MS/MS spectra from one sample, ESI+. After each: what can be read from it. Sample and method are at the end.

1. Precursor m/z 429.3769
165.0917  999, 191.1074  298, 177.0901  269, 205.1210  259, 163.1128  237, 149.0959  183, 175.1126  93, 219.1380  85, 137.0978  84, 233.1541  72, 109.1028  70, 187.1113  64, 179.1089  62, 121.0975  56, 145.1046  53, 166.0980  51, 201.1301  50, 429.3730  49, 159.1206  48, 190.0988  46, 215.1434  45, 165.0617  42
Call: Likely formula C29H48O2 ([M+H]+, ion C29H49O2+). Likely class: Prenol lipids. Confidence 0.71. Eluted at 15.5 min.
Assigned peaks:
  429.3730 C29H49O2+ (precursor)
  233.1541 C15H21O2+
  219.1380 C14H19O2+
  215.1434 C15H19O+
  191.1074 C12H15O2+
  187.1113 C13H15O+
  175.1126 C12H15O+
  165.0917 C10H13O2+
  163.1128 C11H15O+
  149.0959 C10H13O+
Structure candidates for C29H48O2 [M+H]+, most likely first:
  C=C(C)CCCC(C)CCCC(C)CCCC1(C)CCc2c(C)c(O)c(C)c(C)c2O1 0.30
  C=C(C)C(CCC(C)CCCC(C)C)CCC1(C)CCc2c(C)c(O)c(C)c(C)c2O1 0.03
  other 0.67

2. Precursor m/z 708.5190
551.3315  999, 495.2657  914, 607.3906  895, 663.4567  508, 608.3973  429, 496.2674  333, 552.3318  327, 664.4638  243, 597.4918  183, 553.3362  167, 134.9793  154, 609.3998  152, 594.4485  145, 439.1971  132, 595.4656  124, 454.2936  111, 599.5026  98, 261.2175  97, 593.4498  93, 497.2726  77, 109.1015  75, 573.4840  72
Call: Mass differences fit C2H7N to 663.4567. By mass alone: 109.1015 C8H13+. Eluted at 15.6 min.

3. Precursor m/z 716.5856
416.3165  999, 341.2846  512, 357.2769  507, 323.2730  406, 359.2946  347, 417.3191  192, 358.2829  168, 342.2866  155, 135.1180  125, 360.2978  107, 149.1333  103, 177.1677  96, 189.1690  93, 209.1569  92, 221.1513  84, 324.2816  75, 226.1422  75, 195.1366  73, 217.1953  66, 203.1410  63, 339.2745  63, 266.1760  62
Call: Likely formula C44H77NO6 ([M+H]+, ion C44H78NO6+). A better scan would help confirm this. Confidence 0.73. Eluted at 15.2 min.
Assigned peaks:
  416.3165 C26H42NO3+
  359.2946 C24H39O2+
  341.2846 C24H37O+
  323.2730 C24H35+
  266.1760 C15H24NO3+
  217.1953 C16H25+
  149.1333 C11H17+
  135.1180 C10H15+
Structure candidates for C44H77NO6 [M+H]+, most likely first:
  CCCCCCC(O)CCCCCCCCCCC(=O)OC1CCC2(C)C(CCC3C2CCC2(C)C(C(C)CCC(=O)NCC(=O)O)CCC32)C1 (in silico) 0.12
  other 0.88

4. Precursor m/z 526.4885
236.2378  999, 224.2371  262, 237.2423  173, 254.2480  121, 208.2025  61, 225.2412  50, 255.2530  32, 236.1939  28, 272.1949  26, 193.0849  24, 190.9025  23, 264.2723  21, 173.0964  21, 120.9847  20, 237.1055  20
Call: Best ion formula, uncertain: C32H64NO4+. A better scan would help confirm this. Confidence 0.79. Eluted at 15.3 min.
Assigned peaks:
  254.2480 C16H32NO+
  236.2378 C16H30N+
  224.2371 C15H30N+

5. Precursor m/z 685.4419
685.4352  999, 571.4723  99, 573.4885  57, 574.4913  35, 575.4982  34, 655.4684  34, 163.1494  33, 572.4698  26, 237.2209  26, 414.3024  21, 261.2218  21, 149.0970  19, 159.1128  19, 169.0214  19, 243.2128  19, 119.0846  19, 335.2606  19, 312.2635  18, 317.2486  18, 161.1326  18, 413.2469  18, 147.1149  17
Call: Best ion formula, uncertain: C42H63NaO4P+. Another ion of the same compound would help confirm this. Eluted at 15.6 min.

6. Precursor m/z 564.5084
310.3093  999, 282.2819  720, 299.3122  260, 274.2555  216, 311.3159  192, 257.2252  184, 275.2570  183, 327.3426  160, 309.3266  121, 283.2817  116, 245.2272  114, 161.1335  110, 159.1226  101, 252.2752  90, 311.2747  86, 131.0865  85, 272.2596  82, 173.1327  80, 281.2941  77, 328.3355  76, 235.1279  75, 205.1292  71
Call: By mass alone: 173.1327 C13H17+, 161.1335 C12H17+, 131.0865 C10H11+. Eluted at 15.5 min.

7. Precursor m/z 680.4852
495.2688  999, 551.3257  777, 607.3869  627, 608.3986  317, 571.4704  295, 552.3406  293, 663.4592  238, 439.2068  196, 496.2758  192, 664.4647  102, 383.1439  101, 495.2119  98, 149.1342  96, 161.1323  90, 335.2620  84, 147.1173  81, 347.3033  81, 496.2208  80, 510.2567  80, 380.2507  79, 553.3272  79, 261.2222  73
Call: Likely Tris(2,4-di-tert-butylphenyl)phosphate, CC(C)(C)c1ccc(OP(=O)(Oc2ccc(C(C)(C)C)cc2C(C)(C)C)Oc2ccc(C(C)(C)C)cc2C(C)(C)C)c(C(C)(C)C)c1 (C42H63O4P, [M+NH4]+). Eluted at 15.7 min.

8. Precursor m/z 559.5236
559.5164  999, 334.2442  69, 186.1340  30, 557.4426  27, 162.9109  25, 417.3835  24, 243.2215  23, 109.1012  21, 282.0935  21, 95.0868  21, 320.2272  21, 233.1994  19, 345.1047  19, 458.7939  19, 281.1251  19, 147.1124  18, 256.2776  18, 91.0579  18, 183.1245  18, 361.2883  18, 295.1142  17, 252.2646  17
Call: Ion formula C34H68N2NaO2+; adduct and structure open. Another ion of the same compound would help confirm this. Eluted at 15.3 min.

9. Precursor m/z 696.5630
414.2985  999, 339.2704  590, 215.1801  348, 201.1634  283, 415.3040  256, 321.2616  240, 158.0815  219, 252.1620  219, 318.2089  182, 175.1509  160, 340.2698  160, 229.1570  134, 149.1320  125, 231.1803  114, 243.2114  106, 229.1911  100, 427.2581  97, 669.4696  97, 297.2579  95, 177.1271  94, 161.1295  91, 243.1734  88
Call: Ion formula C44H74NO5+; adduct and structure open. A better scan would help confirm this. Eluted at 16.0 min.

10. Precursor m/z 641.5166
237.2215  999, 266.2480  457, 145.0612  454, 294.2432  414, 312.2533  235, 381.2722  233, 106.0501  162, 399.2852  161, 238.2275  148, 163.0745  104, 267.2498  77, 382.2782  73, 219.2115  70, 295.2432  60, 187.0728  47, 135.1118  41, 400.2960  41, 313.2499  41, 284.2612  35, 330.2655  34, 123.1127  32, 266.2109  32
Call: Likely formula C36H68N2O7 ([M+H]+, ion C36H69N2O7+). Likely class: Carboxylic acids and derivatives. Confidence 0.99. Eluted at 15.6 min.
Assigned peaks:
  399.2852 C21H39N2O5+
  313.2499 C17H33N2O3+
  312.2533 C18H34NO3+
  295.2432 C22H31+
  294.2432 C18H32NO2+
  266.2480 C17H32NO+
  237.2215 C16H29O+
  219.2115 C16H27+
  145.0612 C5H9N2O3+
  106.0501 C3H8NO3+
Structure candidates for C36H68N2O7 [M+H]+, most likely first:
  Topostin D (D640), CCCCCCCCCCCCCC(CC(=O)NCC(=O)NC(CO)C(=O)O)OC(=O)CCCCCCCCCCCC(C)C 0.21
  CC(C)CCCCCCCCCCCC(=O)OC(CCCCCCCCCCC(C)C)CC(=O)NCC(=O)NC(CO)C(=O)O 0.20
  NAGlySer 15:0/16:0, CCCCCCCCCCCCCCC(=O)OC(CCCCCCCC)CCCCCCC(=O)NCC(=O)NC(CO)C(=O)O 0.13
  other 0.46

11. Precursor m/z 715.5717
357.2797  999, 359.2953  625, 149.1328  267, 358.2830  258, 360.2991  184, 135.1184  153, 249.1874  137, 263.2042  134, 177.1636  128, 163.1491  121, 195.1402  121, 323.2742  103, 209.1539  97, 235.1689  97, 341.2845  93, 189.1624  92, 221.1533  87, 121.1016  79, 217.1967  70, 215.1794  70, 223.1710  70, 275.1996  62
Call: By mass alone: 163.1491 C12H19+, 149.1328 C11H17+, 121.1016 C9H13+. Eluted at 15.2 min.

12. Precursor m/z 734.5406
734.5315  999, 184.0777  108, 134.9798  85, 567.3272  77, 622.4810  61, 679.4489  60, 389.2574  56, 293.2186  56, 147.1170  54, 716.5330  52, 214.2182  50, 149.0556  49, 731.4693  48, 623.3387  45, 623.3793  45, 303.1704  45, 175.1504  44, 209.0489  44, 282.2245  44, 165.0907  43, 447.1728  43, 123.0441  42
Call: Best ion formula, uncertain: C44H73NNaO6+. Another ion of the same compound would help confirm this. Eluted at 15.8 min.

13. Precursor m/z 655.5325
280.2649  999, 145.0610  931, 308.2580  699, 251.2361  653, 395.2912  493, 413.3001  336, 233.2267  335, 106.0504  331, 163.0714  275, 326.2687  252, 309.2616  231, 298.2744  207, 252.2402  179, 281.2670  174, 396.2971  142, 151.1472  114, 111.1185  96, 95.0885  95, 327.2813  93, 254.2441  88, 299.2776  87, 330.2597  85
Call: [M+H]+ of C37H70N2O7; a weak lead is CC(C)CCCCCCCCCCCC(=O)OC(CCCCCCCCCCCC(C)C)CC(=O)NCC(=O)NC(CO)C(=O)O or something close to it. Likely class: Carboxylic acids and derivatives. Confidence 0.52. Eluted at 16.0 min.
Assigned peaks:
  413.3001 C22H41N2O5+
  395.2912 C22H39N2O4+
  327.2813 C22H35N2+
  326.2687 C19H36NO3+
  308.2580 C19H34NO2+
  298.2744 C18H36NO2+
  280.2649 C18H34NO+
  233.2267 C17H29+
  163.0714 C5H11N2O4+
  145.0610 C5H9N2O3+
  106.0504 C3H8NO3+
Structure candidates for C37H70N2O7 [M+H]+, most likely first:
  CC(C)CCCCCCCCCCCC(=O)OC(CCCCCCCCCCCC(C)C)CC(=O)NCC(=O)NC(CO)C(=O)O 0.38
  NAGlySer 15:0/17:0, CCCCCCCCCCCCCCC(=O)OC(CCCCCCCC)CCCCCCCC(=O)NCC(=O)NC(CO)C(=O)O 0.05
  other 0.57

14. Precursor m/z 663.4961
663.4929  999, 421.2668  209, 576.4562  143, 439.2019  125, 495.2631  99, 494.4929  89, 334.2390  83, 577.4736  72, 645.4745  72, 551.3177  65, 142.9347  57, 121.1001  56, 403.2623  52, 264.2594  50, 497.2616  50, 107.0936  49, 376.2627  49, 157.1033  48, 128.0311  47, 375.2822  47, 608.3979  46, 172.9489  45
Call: Best ion formula, uncertain: C36H68N2NaO7+. A better scan would help confirm this. Eluted at 15.5 min.

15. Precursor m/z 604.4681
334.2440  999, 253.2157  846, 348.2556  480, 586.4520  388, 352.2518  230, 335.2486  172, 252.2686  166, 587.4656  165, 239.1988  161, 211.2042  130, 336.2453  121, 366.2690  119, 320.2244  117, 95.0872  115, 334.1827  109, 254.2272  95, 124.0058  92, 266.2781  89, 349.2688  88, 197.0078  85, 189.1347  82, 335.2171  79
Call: Ion formula C33H66NO6S+; adduct and structure open. A better scan would help confirm this. Eluted at 15.3 min.

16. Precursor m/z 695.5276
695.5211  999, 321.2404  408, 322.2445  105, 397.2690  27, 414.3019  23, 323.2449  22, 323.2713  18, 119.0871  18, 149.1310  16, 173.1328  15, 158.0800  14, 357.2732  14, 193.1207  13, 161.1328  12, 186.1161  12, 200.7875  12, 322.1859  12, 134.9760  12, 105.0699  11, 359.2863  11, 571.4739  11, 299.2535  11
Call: [M+Na]+ of C42H72O6; a weak lead is CCCCCCCCC=CCCCCCCCC(=O)OC1CCC2(C)C(C1)CC(O)C1C2CC(O)C2(C)C(C(C)CCC(=O)O)CCC12 or something close to it. Another ion of the same compound would help confirm this. Confidence 0.55. Eluted at 15.3 min.
Assigned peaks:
  695.5211 C42H72NaO6+ (precursor)
  321.2404 C18H34NaO3+

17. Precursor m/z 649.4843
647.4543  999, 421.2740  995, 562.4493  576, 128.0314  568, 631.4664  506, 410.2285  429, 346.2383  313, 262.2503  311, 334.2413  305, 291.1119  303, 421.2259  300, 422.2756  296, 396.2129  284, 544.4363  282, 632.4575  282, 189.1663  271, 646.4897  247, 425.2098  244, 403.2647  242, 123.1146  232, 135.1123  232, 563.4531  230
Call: Best ion formula, uncertain: C40H66NaO5+. Another ion of the same compound would help confirm this. Eluted at 15.3 min.

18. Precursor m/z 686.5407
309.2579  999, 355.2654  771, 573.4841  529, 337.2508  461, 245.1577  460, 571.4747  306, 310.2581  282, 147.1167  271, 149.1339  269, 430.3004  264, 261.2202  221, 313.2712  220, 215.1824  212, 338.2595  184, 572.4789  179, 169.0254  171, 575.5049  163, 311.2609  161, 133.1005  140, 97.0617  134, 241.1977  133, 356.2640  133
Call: Ion formula C42H72NO6+; adduct and structure open. Eluted at 15.8 min.

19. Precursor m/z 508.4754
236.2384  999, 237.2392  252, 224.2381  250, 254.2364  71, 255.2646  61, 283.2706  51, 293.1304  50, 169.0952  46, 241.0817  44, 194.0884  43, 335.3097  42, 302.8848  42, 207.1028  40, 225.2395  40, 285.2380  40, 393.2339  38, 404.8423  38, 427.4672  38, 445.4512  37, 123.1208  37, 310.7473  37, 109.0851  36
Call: A weak lead: Cer 32:2;O2, C32H61NO3, [M+H]+. Confidence 0.58. Eluted at 15.2 min.
Assigned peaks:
  236.2384 C16H30N+
  224.2381 C15H30N+

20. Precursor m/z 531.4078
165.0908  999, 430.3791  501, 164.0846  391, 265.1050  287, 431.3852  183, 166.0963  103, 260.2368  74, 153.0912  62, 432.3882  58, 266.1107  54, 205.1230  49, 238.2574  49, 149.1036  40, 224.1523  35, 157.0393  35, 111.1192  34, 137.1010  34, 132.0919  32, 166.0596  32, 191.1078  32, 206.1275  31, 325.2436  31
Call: Best ion formula, uncertain: C33H55O5+. A better scan would help confirm this. Eluted at 15.7 min.

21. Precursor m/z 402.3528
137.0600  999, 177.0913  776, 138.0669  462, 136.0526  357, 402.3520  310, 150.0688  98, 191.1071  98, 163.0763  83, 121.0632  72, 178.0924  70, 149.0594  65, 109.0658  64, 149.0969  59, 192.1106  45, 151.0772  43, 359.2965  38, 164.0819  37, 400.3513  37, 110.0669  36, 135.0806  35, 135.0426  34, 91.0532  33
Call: By mass alone: 149.0969 C10H13O+, 109.0658 C7H9O+. Eluted at 15.6 min.

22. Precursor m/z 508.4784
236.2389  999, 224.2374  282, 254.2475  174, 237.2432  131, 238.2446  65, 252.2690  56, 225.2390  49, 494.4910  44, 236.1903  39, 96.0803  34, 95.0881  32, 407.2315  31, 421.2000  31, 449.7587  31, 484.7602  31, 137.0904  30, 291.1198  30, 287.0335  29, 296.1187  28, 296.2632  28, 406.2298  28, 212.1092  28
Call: A weak lead: Cer 32:2;O2, C32H61NO3, [M+H]+. A better scan would help confirm this. Confidence 0.69. Eluted at 16.0 min.
Assigned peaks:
  254.2475 C16H32NO+
  252.2690 C17H34N+
  236.2389 C16H30N+
  224.2374 C15H30N+

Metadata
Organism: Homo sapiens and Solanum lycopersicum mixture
Acquired on: maXis
Material: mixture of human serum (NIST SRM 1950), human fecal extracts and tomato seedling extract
Serum percent: 0
Extract: 70/30 methanol/water, SPE Oasis HLB
Title: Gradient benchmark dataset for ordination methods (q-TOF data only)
